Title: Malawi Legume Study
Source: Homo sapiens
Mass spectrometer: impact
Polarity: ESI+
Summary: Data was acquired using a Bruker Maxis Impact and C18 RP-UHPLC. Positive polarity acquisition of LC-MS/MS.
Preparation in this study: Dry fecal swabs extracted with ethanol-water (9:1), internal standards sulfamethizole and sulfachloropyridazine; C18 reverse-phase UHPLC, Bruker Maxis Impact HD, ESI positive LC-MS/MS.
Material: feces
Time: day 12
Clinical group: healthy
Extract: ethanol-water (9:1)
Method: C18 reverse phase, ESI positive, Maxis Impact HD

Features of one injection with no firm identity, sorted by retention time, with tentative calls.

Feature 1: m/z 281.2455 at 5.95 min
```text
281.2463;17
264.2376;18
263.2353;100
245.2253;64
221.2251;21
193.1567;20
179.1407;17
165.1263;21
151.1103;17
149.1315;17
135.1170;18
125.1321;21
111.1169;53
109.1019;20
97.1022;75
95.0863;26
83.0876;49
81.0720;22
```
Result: Ion C18H33O2+, likely [M+H]+ of C18H32O2; structure open.
Peak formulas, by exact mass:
m/z 95.0863 C7H11+
m/z 97.1022 C7H13+
m/z 109.1019 C8H13+
m/z 111.1169 C8H15+
m/z 125.1321 C9H17+
m/z 135.1170 C10H15+
m/z 149.1315 C11H17+
m/z 151.1103 C10H15O+
m/z 165.1263 C11H17O+
m/z 193.1567 C13H21O+ loss of C5H12O
m/z 221.2251 C16H29+ loss of C2H4O2
m/z 245.2253 C18H29+ loss of 2 H2O
m/z 263.2353 C18H31O+ loss of H2O
m/z 281.2463 C18H33O2+ (precursor)

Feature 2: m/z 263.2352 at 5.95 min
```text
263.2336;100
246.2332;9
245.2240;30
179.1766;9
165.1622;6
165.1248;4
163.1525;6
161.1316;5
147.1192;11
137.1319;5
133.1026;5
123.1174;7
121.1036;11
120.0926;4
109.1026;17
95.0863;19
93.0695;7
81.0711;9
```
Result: Ion C18H31O+, likely [M+H-H2O]+ of C18H32O2; structure open.
Peak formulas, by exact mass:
m/z 81.0711 C6H9+
m/z 93.0695 C7H9+
m/z 95.0863 C7H11+
m/z 123.1174 C9H15+
m/z 137.1319 C10H17+
m/z 161.1316 C12H17+
m/z 165.1622 C12H21+ loss of C6H10O
m/z 245.2240 C18H29+ loss of H2O
m/z 263.2336 C18H31O+ (precursor)

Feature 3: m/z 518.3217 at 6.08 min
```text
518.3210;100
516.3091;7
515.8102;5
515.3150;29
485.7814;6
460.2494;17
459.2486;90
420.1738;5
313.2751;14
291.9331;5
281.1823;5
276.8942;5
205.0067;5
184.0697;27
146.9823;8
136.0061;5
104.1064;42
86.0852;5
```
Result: A weak lead: LPC 16:0, C24H50NO7P, [M+Na]+.
Peak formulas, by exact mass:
m/z 104.1064 C5H14NO+
m/z 459.2486 C21H41NaO7P+ loss of C3H9N
m/z 518.3210 C24H50NNaO7P+ (precursor)

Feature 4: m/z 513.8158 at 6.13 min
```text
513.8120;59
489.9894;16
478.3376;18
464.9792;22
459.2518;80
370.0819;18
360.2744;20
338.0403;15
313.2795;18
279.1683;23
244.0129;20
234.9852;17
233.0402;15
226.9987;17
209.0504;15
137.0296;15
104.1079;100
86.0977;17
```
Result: Low-mass fragments fit 104.1079 C5H14NO+, 86.0977 C5H12N+.

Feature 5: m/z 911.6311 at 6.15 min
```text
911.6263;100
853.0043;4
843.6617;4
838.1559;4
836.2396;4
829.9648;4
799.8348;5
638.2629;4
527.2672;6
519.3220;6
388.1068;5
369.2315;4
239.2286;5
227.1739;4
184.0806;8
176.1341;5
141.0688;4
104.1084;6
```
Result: Tentative composition C45H92NaO16+. This ion alone may not settle the call.

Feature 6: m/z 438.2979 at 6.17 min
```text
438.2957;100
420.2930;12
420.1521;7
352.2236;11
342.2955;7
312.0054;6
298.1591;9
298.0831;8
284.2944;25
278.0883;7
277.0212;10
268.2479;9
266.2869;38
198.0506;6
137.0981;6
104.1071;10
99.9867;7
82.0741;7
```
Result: Ion formula C21H45NO6P+; adduct and structure open. A better scan would help confirm this.

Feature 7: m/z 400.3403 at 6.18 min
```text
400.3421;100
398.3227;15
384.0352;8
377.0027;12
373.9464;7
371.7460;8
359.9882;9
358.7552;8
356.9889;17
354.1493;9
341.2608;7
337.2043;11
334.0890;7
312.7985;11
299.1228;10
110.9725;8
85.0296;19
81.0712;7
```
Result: Tentative composition C23H46NO4+.

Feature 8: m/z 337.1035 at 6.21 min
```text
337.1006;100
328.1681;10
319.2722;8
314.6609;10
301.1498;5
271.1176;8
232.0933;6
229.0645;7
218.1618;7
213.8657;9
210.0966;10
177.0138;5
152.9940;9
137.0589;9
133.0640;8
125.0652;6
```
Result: Ion formula C18H18NaO5+; adduct and structure open. This ion alone may not settle the call.

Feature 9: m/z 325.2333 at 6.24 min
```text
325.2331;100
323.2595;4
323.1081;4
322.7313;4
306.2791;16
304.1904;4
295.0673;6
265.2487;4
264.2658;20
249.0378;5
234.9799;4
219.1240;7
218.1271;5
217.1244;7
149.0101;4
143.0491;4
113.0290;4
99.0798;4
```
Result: Ion formula C17H34NaO4+; adduct and structure open. This ion alone may not settle the call.

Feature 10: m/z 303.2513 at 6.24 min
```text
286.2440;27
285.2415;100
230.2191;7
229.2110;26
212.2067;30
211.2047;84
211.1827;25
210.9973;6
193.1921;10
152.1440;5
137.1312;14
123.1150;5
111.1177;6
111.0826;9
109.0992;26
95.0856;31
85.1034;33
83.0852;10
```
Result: A weak lead: MG 14:0, C17H34O4, [M+H]+. A better scan would help confirm this.
Peak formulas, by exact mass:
m/z 83.0852 C6H11+
m/z 95.0856 C7H11+
m/z 111.1177 C8H15+
m/z 123.1150 C9H15+
m/z 137.1312 C10H17+
m/z 211.2047 C14H27O+ loss of C3H8O3
m/z 285.2415 C17H33O3+ loss of H2O

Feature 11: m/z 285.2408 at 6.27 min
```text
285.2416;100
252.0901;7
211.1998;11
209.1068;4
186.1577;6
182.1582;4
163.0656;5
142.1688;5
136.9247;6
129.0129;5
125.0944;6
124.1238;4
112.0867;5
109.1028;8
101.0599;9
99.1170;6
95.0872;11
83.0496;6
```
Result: Ion formula C17H33O3+; adduct and structure open. A better scan would help confirm this.

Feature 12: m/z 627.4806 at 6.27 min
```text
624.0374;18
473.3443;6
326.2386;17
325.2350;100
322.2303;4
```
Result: Tentative composition C34H68NaO8+.

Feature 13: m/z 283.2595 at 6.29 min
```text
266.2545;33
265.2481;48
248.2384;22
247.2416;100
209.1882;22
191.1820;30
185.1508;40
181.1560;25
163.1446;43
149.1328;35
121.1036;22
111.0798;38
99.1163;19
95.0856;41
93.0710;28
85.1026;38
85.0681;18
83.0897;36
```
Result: Tentative composition C18H35O2+.

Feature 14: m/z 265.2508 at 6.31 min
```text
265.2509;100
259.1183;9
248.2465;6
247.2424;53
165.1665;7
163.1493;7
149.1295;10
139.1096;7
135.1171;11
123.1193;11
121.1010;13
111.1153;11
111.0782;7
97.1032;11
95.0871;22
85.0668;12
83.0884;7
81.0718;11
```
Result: Ion formula C18H33O+; adduct and structure open.

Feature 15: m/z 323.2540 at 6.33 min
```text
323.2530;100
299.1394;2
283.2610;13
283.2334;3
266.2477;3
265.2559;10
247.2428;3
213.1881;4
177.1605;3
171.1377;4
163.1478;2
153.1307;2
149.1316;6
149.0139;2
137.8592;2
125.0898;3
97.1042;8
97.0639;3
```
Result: Not annotated.

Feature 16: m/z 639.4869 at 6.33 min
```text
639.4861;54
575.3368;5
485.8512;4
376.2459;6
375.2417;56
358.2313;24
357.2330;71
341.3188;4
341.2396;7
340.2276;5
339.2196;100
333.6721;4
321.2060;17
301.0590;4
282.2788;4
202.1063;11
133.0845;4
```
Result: Tentative composition C36H67N2O7+. This spectrum alone may not be enough to confirm it.
Candidates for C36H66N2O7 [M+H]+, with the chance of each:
CC(C)CCCCCCCC=CCCC(=O)OC(CCCCCCCCCCC(C)C)CC(=O)NCC(=O)NC(CO)C(=O)O, p=16%
CCCCCC=CCCCCCCCC(=O)OC(CCCCCCCC)CCCCCCC(=O)NCC(=O)NC(CO)C(=O)O, p=6%
something else, p=78%
Peak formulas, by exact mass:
m/z 202.1063 C9H16NO4+
m/z 282.2788 C18H36NO+
m/z 321.2060 C19H29O4+
m/z 340.2276 C22H30NO2+
m/z 341.2396 C18H33N2O4+
m/z 639.4861 C36H67N2O7+ (precursor)

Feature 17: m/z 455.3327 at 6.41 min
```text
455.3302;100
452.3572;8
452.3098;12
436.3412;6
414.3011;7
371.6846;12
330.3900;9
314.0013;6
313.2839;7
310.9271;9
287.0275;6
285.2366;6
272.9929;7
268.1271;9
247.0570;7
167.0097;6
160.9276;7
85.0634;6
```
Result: Tentative composition C24H48NaO6+. A better scan would help confirm this.

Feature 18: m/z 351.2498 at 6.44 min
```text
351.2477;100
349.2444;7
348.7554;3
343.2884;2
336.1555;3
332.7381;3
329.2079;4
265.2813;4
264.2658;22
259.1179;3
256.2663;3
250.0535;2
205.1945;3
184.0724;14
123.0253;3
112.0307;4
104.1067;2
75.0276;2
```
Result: Precursor loses C6H10O4 to 205.1945. Low-mass fragments fit 104.1067 C5H14NO+.

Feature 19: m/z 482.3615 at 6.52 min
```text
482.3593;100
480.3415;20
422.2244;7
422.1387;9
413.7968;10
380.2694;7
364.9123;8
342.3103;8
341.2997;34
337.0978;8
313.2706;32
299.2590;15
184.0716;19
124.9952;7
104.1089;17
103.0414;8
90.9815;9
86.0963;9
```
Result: Ion formula C24H53NO6P+; adduct and structure open. A better scan would help confirm this.

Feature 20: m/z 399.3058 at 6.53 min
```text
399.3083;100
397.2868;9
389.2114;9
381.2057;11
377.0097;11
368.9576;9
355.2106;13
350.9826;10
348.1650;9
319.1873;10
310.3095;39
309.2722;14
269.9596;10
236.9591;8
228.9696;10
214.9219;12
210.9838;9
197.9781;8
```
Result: Tentative composition C21H44NaO5+. This ion alone may not settle the call.

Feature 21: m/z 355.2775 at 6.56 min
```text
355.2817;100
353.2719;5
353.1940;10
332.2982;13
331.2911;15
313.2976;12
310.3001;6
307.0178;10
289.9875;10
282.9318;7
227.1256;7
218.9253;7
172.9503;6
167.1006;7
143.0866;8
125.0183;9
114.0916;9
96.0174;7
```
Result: Tentative composition C19H40NaO4+. This ion alone may not settle the call.

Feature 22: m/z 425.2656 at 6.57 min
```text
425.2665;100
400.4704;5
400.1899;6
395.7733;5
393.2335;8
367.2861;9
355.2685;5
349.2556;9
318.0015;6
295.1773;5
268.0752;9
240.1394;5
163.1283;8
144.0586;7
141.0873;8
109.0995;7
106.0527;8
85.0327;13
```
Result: Tentative composition C27H37O4+. A better scan would help confirm this.

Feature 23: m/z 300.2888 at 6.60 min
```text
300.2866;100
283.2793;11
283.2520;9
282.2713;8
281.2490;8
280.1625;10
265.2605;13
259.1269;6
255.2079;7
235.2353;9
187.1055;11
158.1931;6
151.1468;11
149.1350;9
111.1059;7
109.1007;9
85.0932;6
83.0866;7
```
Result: Tentative composition C18H38NO2+.

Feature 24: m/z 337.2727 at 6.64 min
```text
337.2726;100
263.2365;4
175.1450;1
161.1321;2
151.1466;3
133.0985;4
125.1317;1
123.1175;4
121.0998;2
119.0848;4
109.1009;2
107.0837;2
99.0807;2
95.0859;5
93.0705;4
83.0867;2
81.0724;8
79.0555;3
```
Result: Ion formula C21H37O3+; adduct and structure open.
Peak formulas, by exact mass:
m/z 79.0555 C6H7+
m/z 83.0867 C6H11+
m/z 93.0705 C7H9+
m/z 95.0859 C7H11+
m/z 99.0807 C6H11O+
m/z 107.0837 C8H11+
m/z 109.1009 C8H13+
m/z 119.0848 C9H11+
m/z 121.0998 C9H13+
m/z 123.1175 C9H15+
m/z 125.1317 C9H17+
m/z 151.1466 C11H19+
m/z 161.1321 C12H17+
m/z 263.2365 C18H31O+ loss of C3H6O2
m/z 337.2726 C21H37O3+ (precursor)

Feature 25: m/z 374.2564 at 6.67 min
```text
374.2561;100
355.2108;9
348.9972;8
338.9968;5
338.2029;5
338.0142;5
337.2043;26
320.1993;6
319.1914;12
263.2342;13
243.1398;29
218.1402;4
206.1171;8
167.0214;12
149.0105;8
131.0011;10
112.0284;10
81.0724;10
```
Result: Unknown.
